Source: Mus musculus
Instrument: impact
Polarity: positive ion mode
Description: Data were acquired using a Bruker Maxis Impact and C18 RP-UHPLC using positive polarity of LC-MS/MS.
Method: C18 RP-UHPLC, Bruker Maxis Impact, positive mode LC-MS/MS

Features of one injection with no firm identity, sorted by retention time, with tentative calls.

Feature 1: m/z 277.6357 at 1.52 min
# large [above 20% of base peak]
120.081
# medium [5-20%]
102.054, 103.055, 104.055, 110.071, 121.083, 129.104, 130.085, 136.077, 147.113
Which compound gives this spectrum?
Not annotated.

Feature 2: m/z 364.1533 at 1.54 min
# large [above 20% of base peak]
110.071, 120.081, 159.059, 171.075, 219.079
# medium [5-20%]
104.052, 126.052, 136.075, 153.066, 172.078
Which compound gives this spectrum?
Formula candidates: C14H26N3O6S+ 0.14.

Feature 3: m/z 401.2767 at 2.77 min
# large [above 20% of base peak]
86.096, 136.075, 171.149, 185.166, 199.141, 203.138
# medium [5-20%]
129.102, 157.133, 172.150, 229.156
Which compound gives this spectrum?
Low-mass fragments fit 86.096 C5H12N+. Often a marker: 86.096 (leucine or isoleucine immonium); isomers are possible.

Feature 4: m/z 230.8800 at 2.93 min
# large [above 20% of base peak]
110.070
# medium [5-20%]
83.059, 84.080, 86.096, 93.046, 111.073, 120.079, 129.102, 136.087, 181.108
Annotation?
Unknown.

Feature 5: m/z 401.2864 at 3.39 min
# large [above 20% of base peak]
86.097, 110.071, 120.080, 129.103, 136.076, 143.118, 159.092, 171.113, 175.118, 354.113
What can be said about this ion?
Low-mass fragments fit 86.097 C5H12N+. Often a marker: 86.097 (leucine or isoleucine immonium); isomers are possible.

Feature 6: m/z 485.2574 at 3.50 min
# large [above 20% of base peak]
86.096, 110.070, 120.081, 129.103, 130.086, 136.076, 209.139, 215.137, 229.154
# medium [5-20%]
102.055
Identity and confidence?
Ion formula probably C22H37N4O8+. This spectrum alone may not be enough to confirm it. Estimated probability 0.58.
Peak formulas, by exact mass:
- m/z 86.096 C5H12N+
- m/z 102.055 C4H8NO2+
- m/z 110.070 C5H8N3+
- m/z 130.086 C6H12NO2+
- m/z 136.076 C8H10NO+
- m/z 215.137 C10H19N2O3+
- m/z 229.154 C11H21N2O3+

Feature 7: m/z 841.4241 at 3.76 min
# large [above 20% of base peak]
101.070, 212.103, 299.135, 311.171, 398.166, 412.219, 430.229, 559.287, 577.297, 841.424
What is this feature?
Low-mass fragments fit 101.070 C4H9N2O+.

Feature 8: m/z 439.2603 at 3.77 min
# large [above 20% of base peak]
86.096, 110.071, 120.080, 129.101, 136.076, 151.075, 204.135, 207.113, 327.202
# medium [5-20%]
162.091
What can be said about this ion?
Low-mass fragments fit 86.096 C5H12N+. Often a marker: 86.096 (leucine or isoleucine immonium); isomers are possible. Formula candidates: C26H35N2O4+ 0.42.
